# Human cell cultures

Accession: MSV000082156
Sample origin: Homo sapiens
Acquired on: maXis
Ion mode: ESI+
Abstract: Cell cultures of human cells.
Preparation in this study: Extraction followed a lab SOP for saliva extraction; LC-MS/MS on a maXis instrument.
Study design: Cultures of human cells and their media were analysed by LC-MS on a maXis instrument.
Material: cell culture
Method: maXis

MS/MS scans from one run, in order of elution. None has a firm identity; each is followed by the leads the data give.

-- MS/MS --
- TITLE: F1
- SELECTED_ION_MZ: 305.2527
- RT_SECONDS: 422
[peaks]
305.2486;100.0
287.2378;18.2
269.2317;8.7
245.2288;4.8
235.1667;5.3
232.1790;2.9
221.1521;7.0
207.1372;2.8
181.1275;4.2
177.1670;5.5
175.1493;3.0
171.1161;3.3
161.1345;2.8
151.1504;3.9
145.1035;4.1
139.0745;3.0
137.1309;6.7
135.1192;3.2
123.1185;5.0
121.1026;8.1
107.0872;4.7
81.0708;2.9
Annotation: Ion formula probably C20H33O2+. Confidence 0.87.
Peak assignments: 81.0708: C6H9+; 107.0872: C8H11+; 121.1026: C9H13+; 123.1185: C9H15+; 135.1192: C10H15+; 139.0745: C8H11O2+; 145.1035: C11H13+; 151.1504: C11H19+; 161.1345: C12H17+; 175.1493: C13H19+; 207.1372: C13H19O2+ (C7H14 lost); 221.1521: C14H21O2+ (C6H12 lost); 245.2288: C18H29+ (C2H4O2 lost); 287.2378: C20H31O+ (H2O lost); 305.2486: C20H33O2+ (precursor)

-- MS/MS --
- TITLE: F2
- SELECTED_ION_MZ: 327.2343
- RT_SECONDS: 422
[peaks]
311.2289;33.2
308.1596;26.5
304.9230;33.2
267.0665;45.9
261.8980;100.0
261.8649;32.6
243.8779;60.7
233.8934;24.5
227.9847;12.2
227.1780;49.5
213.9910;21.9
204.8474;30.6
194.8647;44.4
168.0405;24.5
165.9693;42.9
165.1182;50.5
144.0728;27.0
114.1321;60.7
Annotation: Composition C20H32NaO2+; not identified further. This ion alone may not settle the call.

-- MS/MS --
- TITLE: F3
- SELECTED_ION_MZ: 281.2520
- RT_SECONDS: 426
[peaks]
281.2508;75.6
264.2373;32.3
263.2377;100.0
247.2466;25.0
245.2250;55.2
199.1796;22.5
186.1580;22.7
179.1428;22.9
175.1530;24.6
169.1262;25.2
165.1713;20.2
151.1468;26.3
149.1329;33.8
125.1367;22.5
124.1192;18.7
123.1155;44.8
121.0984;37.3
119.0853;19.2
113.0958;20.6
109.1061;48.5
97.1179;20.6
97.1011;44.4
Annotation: Ion formula probably C18H33O2+. Much of the strong signal is not assigned to this ion.

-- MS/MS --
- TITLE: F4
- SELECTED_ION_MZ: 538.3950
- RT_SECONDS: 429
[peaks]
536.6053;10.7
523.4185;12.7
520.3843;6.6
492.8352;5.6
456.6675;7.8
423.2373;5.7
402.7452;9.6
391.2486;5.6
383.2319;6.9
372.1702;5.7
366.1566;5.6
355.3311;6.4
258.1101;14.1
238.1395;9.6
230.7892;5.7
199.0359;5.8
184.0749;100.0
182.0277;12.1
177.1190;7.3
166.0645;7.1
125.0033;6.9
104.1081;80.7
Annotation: Ion C27H57NO7P+, likely [M+H]+ of C27H56NO7P; structure open. Likely class: Glycerophospholipids. Confidence 0.83.
Peak assignments: 104.1081: C5H14NO+; 199.0359: C5H12O6P+; 258.1101: C8H21NO6P+; 520.3843: C27H55NO6P+ (H2O lost)

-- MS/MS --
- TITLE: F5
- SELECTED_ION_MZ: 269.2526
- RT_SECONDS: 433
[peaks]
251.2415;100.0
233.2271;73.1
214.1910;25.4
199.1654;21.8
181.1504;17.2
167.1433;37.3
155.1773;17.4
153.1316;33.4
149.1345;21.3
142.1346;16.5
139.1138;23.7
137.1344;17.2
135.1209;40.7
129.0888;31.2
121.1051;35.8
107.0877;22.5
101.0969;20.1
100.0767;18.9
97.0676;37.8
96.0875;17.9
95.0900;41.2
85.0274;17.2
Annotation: Losses from the precursor: H2O to 251.2415. Low-mass fragments fit 139.1138 C9H15O+.

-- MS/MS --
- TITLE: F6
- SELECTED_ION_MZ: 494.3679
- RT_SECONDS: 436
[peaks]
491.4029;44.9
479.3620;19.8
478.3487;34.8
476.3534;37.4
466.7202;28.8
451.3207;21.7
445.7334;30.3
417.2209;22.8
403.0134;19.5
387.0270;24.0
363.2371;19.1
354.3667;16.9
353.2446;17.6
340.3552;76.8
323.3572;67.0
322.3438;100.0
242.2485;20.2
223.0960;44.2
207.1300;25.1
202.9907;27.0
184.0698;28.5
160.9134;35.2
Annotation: Ion formula probably C25H53NO6P+. A better scan would help confirm this.

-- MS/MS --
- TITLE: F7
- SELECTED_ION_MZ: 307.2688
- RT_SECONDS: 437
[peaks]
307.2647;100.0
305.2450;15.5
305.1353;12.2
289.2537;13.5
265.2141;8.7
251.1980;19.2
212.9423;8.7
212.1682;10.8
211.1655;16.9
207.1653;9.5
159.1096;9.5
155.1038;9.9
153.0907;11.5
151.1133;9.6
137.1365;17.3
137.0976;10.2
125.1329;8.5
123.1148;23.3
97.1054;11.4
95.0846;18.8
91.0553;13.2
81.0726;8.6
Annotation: Ion formula probably C20H35O2+. A better scan would help confirm this.

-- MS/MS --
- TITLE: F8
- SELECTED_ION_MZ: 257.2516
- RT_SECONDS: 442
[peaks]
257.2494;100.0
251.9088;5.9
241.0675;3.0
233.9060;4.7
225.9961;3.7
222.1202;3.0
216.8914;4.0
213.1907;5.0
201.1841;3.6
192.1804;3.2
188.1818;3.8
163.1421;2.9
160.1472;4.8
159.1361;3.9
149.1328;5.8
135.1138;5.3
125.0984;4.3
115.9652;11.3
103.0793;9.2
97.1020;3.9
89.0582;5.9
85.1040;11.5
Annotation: Ion formula probably C16H33O2+. A better scan would help confirm this.

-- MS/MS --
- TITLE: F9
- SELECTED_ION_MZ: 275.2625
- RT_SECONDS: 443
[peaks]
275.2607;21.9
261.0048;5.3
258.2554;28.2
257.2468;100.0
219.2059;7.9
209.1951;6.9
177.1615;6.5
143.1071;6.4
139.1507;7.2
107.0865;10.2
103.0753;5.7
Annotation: Ranked ion formulas (unconfirmed): C16H35O3+ (score 0.26, explains 64%).

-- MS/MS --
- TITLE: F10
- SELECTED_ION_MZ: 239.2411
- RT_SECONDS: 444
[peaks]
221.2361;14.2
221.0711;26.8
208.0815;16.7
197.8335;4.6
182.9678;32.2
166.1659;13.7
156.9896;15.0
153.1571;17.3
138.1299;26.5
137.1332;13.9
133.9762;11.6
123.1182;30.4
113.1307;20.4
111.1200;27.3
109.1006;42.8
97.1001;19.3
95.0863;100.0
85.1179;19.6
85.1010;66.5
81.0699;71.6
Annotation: [M+H-H2O]+ of C16H32O2; a weak lead is Palmitic acid, CCCCCCCCCCCCCCCC(=O)O or something close to it. Likely class: Fatty Acyls. A better scan would help confirm this. Confidence 0.59.
Peak assignments: 81.0699: C6H9+; 85.1010: C6H13+; 95.0863: C7H11+; 97.1001: C7H13+; 109.1006: C8H13+; 123.1182: C9H15+; 137.1332: C10H17+
Ranked candidates for C16H32O2 [M+H-H2O]+: 59% Palmitic acid, CCCCCCCCCCCCCCCC(=O)O; 41% something else

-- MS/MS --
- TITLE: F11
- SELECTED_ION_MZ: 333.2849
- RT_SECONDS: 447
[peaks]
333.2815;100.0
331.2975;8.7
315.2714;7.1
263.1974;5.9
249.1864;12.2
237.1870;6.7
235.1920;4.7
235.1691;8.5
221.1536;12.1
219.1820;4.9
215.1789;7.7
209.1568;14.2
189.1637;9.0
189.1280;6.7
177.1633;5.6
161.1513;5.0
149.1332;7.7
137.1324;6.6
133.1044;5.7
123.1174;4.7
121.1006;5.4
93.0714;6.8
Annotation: Ion formula probably C22H37O2+. A better scan would help confirm this. Confidence 0.61.
Peak assignments: 93.0714: C7H9+; 121.1006: C9H13+; 123.1174: C9H15+; 137.1324: C10H17+; 149.1332: C11H17+; 177.1633: C13H21+; 189.1280: C13H17O+; 189.1637: C14H21+; 209.1568: C13H21O2+; 215.1789: C16H23+; 221.1536: C14H21O2+; 235.1691: C15H23O2+ (C7H14 lost); 237.1870: C15H25O2+ (C7H12 lost); 249.1864: C16H25O2+ (C6H12 lost); 315.2714: C22H35O+ (H2O lost); 333.2815: C22H37O2+ (precursor)

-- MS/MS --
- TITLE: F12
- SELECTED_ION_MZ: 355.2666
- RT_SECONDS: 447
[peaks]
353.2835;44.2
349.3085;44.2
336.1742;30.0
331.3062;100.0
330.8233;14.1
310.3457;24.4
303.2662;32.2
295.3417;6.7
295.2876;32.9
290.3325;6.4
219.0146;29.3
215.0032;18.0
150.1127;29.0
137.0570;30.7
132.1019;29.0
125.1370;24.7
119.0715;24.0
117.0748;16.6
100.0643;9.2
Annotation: Ion formula probably C22H36NaO2+. This ion alone may not settle the call.

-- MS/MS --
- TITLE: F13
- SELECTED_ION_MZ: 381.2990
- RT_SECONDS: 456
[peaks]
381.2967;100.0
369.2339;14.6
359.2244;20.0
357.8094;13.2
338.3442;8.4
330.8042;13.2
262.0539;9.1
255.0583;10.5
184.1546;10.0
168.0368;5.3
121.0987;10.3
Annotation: Ion formula probably C21H42NaO4+. This ion alone may not settle the call.

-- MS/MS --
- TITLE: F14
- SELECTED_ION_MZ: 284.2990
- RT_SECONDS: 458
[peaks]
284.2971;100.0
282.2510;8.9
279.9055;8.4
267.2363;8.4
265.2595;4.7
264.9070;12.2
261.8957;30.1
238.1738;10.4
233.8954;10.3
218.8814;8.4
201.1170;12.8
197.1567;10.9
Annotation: Ion formula probably C18H38NO+. A better scan would help confirm this.

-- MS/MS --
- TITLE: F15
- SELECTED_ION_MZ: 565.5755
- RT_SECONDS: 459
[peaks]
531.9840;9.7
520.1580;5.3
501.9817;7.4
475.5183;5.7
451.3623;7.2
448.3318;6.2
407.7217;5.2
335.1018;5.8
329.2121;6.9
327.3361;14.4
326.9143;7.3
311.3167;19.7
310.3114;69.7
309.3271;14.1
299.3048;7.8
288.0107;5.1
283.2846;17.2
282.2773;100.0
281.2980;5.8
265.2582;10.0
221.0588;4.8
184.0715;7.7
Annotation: [M+H]+ of C36H72N2O2; a weak lead is N-[2-(hexadecanoylamino)ethyl]octadecanamide, CCCCCCCCCCCCCCCCCC(=O)NCCNC(=O)CCCCCCCCCCCCCCC or something close to it. A better scan would help confirm this. Confidence 0.68.
Peak assignments: 281.2980: C18H37N2+; 282.2773: C18H36NO+; 299.3048: C18H39N2O+; 309.3271: C20H41N2+; 310.3114: C20H40NO+; 327.3361: C20H43N2O+
Ranked candidates for C36H72N2O2 [M+H]+: 68% N-[2-(hexadecanoylamino)ethyl]octadecanamide, CCCCCCCCCCCCCCCCCC(=O)NCCNC(=O)CCCCCCCCCCCCCCC; 32% something else

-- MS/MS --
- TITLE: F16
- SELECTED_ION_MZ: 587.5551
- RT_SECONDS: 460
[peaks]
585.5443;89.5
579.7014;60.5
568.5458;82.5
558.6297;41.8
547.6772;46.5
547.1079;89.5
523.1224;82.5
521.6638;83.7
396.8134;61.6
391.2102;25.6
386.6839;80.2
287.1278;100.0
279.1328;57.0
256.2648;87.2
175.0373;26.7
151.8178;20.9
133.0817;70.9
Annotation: Composition C36H72N2NaO2+; not identified further. This ion alone may not settle the call.

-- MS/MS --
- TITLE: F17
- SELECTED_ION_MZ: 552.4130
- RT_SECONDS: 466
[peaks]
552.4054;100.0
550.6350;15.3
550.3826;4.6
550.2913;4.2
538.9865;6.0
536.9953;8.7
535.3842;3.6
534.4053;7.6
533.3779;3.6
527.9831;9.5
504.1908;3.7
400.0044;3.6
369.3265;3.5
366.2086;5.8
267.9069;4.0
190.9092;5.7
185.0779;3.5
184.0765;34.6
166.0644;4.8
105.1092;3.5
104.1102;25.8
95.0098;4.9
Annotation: Ion formula probably C28H59NO7P+. A better scan would help confirm this.

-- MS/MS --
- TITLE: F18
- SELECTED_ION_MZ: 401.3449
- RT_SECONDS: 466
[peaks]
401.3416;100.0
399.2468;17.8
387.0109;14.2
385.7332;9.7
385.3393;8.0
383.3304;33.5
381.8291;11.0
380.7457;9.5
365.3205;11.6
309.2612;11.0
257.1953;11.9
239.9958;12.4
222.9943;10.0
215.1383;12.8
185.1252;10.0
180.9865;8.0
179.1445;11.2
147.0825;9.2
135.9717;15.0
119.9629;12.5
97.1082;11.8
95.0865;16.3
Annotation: Composition C27H45O2+; not identified further.

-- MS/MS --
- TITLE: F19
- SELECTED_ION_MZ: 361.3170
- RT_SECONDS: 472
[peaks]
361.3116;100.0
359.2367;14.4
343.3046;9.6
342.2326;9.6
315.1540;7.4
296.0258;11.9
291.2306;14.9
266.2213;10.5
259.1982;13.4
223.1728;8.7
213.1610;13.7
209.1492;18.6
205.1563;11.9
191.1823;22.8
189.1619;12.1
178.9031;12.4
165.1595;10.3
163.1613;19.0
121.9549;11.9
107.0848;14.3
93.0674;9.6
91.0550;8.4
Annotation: Losses from the precursor: H2O to 343.3046. Low-mass fragments fit 91.0550 C7H7+. Commonly read as 91.0550 (benzyl or tropylium), though other structures fit.

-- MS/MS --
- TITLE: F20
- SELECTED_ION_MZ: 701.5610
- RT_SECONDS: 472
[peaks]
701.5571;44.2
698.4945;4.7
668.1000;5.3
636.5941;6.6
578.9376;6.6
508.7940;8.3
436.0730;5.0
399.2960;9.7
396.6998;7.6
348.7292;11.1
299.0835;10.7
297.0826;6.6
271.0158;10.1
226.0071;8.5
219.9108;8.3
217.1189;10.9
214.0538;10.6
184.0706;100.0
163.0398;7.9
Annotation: Ion formula probably C39H78N2O6P+.

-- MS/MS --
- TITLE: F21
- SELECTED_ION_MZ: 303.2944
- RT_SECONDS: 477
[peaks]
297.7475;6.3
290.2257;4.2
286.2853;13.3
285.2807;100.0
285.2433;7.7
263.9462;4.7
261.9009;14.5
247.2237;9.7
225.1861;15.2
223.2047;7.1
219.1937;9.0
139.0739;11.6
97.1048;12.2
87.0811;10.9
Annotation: Losses from the precursor: H2O to 285.2807. Ranked ion formulas (unconfirmed): C18H39O3+ (score 0.46, explains 38%).

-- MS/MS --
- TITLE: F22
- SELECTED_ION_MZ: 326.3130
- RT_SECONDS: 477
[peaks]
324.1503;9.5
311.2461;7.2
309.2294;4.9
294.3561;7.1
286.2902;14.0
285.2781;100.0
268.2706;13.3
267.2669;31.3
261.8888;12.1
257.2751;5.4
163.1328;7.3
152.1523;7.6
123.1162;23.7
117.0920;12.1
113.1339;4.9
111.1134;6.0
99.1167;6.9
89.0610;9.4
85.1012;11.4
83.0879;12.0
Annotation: Low-mass fragments fit 99.1167 C7H15+, 89.0610 C4H9O2+, 85.1012 C6H13+.
